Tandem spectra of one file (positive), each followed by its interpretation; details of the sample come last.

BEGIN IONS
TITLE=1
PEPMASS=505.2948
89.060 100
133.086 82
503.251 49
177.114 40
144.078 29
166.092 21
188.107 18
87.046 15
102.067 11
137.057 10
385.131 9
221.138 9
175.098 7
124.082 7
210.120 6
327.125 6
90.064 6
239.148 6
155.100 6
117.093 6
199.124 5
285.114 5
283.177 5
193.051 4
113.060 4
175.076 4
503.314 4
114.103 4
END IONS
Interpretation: Small ions: 117.093 C6H13O2+, 89.060 C4H9O2+, 87.046 C4H7O2+. Commonly read as 89.060 (polyethylene glycol unit), though other structures fit. RT = 162 s

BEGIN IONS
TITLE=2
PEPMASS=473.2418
473.243 100 precursor
133.087 39
255.104 33
89.060 22
193.051 12 C10H9O4+
177.113 11
149.024 10 C8H5O3+
223.078 10
124.083 10
297.111 7 C13H17N2O6+
195.082 7
102.069 6
471.236 6
80.055 6
237.087 5 C11H13N2O4+
144.079 5
224.083 5 C13H10N3O+
203.070 5 C10H9N3O2+•
315.114 4 C12H19N4O4S+
265.093 4 C14H17O3S+
256.110 4
471.184 3
177.072 3
168.108 3
131.071 3 C6H11O3+
87.045 3 C4H7O2+
82.116 3
103.042 3
END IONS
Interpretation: Best ion formula, uncertain: C21H37N4O6S+. The call may need more than this one scan. (p = 0.54). RT = 162 s

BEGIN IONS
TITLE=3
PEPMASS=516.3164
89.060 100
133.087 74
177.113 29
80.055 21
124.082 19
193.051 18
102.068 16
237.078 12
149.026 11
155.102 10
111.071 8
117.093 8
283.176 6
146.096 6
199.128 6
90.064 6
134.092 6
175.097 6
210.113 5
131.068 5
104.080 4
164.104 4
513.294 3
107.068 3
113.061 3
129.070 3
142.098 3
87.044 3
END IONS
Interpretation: Small ions: 117.093 C6H13O2+, 89.060 C4H9O2+. Commonly read as 89.060 (polyethylene glycol unit), though other structures fit. RT = 162 s

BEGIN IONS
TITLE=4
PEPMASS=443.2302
443.230 100 precursor
225.093 16 C15H13O2+
114.103 8 C5H12N3+
133.087 7
89.061 6
131.130 5 C5H15N4+
267.104 4 C17H15O3+
177.112 4
207.084 3
426.202 3
131.050 3 C9H7O+
285.117 3 C20H15NO+•
441.219 2
425.216 2
102.070 2
107.051 2
179.089 2
178.079 2 C14H10+•
226.094 2
87.044 2 C4H7O2+
146.097 2 C10H12N+
245.123 2
210.067 1 C12H8N3O+
155.099 1
189.055 1
89.108 1 C4H13N2+
97.077 1 C5H9N2+
182.074 1
END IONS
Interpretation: Likely formula C23H30N4O5 ([M+H]+, ion C23H31N4O5+). A better scan would help confirm this. (p = 0.70). RT = 163 s

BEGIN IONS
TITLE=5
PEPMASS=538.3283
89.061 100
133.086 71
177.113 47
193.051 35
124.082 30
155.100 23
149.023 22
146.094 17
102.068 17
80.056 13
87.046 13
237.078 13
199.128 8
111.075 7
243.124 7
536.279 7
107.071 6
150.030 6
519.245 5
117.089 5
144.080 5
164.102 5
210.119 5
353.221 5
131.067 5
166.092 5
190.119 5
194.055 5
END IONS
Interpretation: Small ions: 107.071 C4H11O3+, 89.061 C4H9O2+, 87.046 C4H7O2+. Commonly read as 89.061 (polyethylene glycol unit), though other structures fit. RT = 163 s

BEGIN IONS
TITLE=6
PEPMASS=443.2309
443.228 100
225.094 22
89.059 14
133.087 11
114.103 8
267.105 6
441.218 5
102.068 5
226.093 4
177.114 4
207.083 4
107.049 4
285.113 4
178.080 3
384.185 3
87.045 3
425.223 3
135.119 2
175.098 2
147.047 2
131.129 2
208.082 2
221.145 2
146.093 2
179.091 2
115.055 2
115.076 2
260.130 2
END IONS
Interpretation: Losses from the precursor: H2O to 425.223. Small ions: 135.119 C10H15+, 133.087 C6H13O3+, 115.055 C9H7+, 89.059 C4H9O2+, 87.045 C4H7O2+. Commonly read as 133.087 (polyethylene glycol unit), 89.059 (polyethylene glycol unit), though other structures fit. RT = 164 s

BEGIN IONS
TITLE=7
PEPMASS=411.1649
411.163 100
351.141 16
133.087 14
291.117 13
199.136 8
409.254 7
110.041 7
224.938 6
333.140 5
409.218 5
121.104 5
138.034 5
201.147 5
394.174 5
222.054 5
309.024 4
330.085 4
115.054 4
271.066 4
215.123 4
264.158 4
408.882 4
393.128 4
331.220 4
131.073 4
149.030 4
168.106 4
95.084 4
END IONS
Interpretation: Best ion formula, uncertain: C18H28NaO9+. A better scan would help confirm this. RT = 171 s

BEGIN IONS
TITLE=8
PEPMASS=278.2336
278.235 100 precursor
186.186 30 C11H24NO+
230.214 12 C13H28NO2+
162.113 10 C7H16NO3+
88.076 8 C4H10NO+
233.074 4
79.053 4
85.062 4
263.153 4
171.123 4
228.957 4
247.029 3
95.090 3
115.040 3 C5H7O3+
239.132 3
132.102 3 C6H14NO2+
166.101 3
149.020 3
168.931 3
260.133 3
145.056 3
170.195 3
190.184 3
111.101 2
158.095 2
139.049 2
219.128 2
276.148 2
END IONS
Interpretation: Best ion formula, uncertain: C14H32NO4+. A better scan would help confirm this. (p = 0.86). RT = 172 s.
Possible structures for C14H31NO4 [M+H]+ (probability): 18% 3-[2,3-dihydroxypropyl(octyl)amino]propane-1,2-diol, CCCCCCCCN(CC(O)CO)CC(O)CO; 12% CCCCCCCC[N+]([O-])(CCO)CCOCCO (in silico); 70% none of these

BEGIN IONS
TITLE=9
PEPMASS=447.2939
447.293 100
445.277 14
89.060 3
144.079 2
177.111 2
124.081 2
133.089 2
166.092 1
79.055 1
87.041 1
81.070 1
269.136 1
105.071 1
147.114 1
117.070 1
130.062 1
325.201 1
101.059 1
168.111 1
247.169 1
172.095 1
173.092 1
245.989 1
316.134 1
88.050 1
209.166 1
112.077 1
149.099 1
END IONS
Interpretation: Best ion formula, uncertain: C21H44NaO8+. Another ion of the same compound would help confirm this. RT = 174 s

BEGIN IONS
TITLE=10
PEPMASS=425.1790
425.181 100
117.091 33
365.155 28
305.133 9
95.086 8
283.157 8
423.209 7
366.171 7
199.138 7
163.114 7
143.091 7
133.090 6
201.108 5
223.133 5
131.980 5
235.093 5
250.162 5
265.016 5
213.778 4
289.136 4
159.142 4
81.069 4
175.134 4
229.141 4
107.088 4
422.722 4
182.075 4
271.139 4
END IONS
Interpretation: Small ions: 95.086 C7H11+. RT = 174 s

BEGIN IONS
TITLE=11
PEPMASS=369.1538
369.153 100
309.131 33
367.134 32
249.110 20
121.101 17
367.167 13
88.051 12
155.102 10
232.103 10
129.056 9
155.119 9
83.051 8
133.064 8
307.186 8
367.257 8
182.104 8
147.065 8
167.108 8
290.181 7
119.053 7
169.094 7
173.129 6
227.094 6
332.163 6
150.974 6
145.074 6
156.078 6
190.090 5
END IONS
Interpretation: Best ion formula, uncertain: C16H26NaO8+. A better scan would help confirm this. RT = 174 s

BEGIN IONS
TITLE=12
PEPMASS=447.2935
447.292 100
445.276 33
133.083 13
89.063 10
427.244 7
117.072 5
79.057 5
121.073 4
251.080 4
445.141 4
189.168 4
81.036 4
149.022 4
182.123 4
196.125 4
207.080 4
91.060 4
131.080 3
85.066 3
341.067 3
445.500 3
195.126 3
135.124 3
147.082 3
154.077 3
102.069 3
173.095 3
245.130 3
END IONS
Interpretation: Small ions: 117.072 C9H9+, 85.066 C5H9O+. RT = 175 s

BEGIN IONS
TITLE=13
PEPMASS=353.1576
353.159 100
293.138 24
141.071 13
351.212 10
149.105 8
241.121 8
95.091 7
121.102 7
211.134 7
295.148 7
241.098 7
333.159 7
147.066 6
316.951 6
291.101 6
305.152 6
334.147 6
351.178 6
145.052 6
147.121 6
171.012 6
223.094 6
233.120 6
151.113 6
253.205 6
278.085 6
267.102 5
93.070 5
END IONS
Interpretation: Best ion formula, uncertain: C16H26NaO7+. RT = 176 s

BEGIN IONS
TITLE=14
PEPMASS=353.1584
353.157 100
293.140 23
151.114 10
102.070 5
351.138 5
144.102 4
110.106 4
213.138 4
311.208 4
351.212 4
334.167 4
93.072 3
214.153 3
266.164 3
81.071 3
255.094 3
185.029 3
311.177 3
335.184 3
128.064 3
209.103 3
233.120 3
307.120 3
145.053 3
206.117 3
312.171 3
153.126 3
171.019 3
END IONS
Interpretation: Best ion formula, uncertain: C16H26NaO7+. A better scan would help confirm this. RT = 176 s

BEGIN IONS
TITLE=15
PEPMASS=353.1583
353.157 100 precursor
293.138 34 C14H22NaO5+
233.116 15 C12H18NaO3+
109.103 8 C8H13+
211.129 8
93.071 8 C7H9+
235.136 7 C14H19O3+
171.140 7 C10H19O2+
294.140 7
151.118 5
234.113 4
79.053 4
124.991 4
125.119 4
351.177 4
205.121 4 C11H18NaO2+
92.058 4
351.149 4
131.123 3
335.170 3
173.099 3
119.050 3 C8H7O+
164.075 3
182.124 3
334.228 3
123.116 3
88.075 3
145.106 3
END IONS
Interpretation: Best ion formula, uncertain: C16H26NaO7+. A better scan would help confirm this. (p = 0.86). RT = 177 s

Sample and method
Source: Homo sapiens
Mass spectrometer: maXis
Study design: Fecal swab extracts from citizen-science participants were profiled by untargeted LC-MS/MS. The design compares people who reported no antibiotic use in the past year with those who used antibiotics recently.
Run details: extract: 90% ethanol; material: feces (swab extract); method: RP C18 LC-MS/MS positive, maXis qTOF
Data set: AMG 500 antibiotics 09222016
Repository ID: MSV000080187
